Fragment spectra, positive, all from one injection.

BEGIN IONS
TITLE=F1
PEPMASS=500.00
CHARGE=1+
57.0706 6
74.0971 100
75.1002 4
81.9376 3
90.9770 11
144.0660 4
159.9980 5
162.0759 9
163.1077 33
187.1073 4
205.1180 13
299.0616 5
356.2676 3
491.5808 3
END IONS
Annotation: By mass alone: 163.1077 C6H15N2O3+, 74.0971 C4H12N+. Elutes at 126 s.

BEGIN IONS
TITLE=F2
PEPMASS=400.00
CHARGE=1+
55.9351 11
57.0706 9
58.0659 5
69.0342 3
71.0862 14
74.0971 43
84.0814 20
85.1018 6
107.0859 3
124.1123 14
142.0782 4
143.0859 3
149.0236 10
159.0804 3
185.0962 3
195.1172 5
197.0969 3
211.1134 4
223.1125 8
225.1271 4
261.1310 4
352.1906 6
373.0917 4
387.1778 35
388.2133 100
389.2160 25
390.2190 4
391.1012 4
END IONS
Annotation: By mass alone: 124.1123 C8H14N+, 85.1018 C6H13+, 84.0814 C5H10N+, 74.0971 C4H12N+, 71.0862 C5H11+. Often a marker: 84.0814 (lysine or pipecolate immonium); isomers are possible. Elutes at 123 s.

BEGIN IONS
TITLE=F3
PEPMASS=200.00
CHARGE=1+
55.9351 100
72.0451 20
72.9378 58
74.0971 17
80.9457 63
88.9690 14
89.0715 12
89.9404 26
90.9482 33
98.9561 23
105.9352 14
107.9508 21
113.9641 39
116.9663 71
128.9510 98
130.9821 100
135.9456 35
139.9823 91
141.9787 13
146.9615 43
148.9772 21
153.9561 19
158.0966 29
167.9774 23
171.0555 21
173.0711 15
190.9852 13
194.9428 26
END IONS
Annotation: Likely inorganic or metal-containing ion. Elutes at 125 s.

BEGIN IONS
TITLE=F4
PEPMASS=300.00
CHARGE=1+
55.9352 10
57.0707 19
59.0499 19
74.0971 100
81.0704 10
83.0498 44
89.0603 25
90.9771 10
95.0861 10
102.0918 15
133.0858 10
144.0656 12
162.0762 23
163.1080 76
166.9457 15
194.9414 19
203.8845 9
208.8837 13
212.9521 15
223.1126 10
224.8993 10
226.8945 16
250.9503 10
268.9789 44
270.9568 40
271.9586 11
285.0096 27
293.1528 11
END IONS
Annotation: By mass alone: 95.0861 C7H11+, 89.0603 C4H9O2+, 83.0498 C5H7O+, 81.0704 C6H9+, 74.0971 C4H12N+. Often a marker: 89.0603 (polyethylene glycol unit); isomers are possible. Elutes at 126 s.

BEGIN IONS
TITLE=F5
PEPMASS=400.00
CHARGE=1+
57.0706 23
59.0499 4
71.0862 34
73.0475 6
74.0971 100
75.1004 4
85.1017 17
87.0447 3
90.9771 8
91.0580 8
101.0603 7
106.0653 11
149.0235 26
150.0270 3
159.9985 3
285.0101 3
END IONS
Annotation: By mass alone: 106.0653 C7H8N+, 101.0603 C5H9O2+, 85.1017 C6H13+, 74.0971 C4H12N+. Elutes at 129 s.

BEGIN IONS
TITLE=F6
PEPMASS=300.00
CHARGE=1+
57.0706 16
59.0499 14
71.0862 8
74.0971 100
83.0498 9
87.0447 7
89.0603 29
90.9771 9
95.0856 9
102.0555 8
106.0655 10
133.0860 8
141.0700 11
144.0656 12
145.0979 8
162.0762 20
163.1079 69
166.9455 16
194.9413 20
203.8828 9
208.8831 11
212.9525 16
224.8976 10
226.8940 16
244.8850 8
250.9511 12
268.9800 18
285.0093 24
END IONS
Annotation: By mass alone: 95.0856 C7H11+, 89.0603 C4H9O2+, 87.0447 C4H7O2+, 83.0498 C5H7O+, 74.0971 C4H12N+, 71.0862 C5H11+. Often a marker: 89.0603 (polyethylene glycol unit); isomers are possible. Elutes at 129 s.

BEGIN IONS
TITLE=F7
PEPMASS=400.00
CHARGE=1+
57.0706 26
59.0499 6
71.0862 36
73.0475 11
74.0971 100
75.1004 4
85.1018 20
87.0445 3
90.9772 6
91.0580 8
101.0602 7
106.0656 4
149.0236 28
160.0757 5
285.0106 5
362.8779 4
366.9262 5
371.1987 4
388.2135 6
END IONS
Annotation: By mass alone: 101.0602 C5H9O2+, 85.1018 C6H13+, 74.0971 C4H12N+, 71.0862 C5H11+. Elutes at 126 s.

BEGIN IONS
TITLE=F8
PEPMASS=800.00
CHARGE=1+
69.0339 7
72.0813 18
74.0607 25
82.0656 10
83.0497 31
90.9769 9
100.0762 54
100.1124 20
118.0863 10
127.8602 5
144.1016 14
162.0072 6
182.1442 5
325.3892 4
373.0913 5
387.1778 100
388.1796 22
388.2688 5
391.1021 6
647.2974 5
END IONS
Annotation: By mass alone: 118.0863 C5H12NO2+, 100.1124 C6H14N+, 100.0762 C5H10NO+, 83.0497 C5H7O+, 82.0656 C5H8N+, 74.0607 C3H8NO+, 72.0813 C4H10N+, 69.0339 C4H5O+. Elutes at 124 s.

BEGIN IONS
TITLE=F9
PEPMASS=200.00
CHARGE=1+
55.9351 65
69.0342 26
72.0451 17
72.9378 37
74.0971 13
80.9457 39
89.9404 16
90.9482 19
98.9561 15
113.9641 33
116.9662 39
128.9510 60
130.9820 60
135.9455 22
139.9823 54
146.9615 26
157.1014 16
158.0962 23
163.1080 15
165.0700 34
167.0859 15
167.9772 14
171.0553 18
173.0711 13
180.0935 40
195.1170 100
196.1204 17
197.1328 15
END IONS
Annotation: Likely inorganic or metal-containing ion. A better scan would help confirm this. Elutes at 123 s.

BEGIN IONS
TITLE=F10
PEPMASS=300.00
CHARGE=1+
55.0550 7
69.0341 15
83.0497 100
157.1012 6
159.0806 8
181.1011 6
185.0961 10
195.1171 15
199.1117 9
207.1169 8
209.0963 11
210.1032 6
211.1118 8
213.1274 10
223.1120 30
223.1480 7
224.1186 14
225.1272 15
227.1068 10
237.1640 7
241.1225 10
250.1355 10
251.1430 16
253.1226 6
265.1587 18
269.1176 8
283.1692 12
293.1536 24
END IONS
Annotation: By mass alone: 83.0497 C5H7O+, 69.0341 C4H5O+. Elutes at 123 s.

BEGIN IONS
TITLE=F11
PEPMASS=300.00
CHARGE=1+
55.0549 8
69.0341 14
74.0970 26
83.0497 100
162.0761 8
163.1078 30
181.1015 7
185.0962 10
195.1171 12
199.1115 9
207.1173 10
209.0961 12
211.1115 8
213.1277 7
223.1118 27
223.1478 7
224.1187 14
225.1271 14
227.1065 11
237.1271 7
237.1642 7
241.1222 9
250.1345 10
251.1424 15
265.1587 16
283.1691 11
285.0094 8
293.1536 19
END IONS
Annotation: By mass alone: 83.0497 C5H7O+, 74.0970 C4H12N+, 69.0341 C4H5O+. Elutes at 121 s.

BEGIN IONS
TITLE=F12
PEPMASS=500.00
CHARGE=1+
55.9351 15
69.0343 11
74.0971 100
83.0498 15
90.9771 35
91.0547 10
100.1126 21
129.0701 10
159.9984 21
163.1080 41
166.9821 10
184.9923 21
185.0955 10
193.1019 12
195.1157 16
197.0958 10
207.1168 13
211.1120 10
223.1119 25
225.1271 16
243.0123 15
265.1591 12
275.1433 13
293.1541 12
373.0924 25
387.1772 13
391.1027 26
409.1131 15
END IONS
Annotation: By mass alone: 163.1080 C6H15N2O3+, 129.0701 C10H9+, 100.1126 C6H14N+, 91.0547 C7H7+, 83.0498 C5H7O+, 74.0971 C4H12N+. Elutes at 123 s.

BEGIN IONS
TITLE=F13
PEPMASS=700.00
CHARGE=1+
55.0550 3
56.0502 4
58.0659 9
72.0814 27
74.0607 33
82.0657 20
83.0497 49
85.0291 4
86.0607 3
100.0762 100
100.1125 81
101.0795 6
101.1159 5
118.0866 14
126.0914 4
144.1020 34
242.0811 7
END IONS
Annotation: By mass alone: 144.1020 C7H14NO2+, 118.0866 C5H12NO2+, 100.1125 C6H14N+, 100.0762 C5H10NO+, 83.0497 C5H7O+, 82.0657 C5H8N+, 74.0607 C3H8NO+, 72.0814 C4H10N+. Elutes at 122 s.

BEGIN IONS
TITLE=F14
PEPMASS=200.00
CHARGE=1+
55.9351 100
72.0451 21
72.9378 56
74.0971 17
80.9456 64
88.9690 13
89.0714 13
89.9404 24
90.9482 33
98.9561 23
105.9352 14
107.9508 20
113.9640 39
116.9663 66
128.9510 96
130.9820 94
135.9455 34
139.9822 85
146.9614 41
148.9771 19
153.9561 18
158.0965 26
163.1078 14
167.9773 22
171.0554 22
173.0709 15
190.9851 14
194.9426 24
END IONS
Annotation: Likely inorganic or metal-containing ion. Elutes at 121 s.

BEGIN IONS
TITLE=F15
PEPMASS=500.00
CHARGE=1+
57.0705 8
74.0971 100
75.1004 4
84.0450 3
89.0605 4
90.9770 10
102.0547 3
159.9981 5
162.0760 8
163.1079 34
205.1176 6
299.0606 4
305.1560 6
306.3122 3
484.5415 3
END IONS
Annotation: By mass alone: 163.1079 C6H15N2O3+, 74.0971 C4H12N+, 57.0705 C4H9+. Elutes at 130 s.

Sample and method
Acquired on: Q Exactive HF
Preparation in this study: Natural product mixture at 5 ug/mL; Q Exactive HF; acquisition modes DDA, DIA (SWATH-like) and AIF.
Study design: A mixture of natural product standards was analysed with three acquisition modes: data-dependent MS/MS, data-independent (SWATH) and all-ion fragmentation. The design compares acquisition methods with triplicate injections.
Sample metadata: run type: standard; material: mixture of natural product standards; dose: 5 ug/mL; method: data-independent acquisition (DIA/SWATH), Q Exactive HF
Title: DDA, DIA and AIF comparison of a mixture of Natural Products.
Tags: DDA MS/MS, DIA, AIF, Natural Products
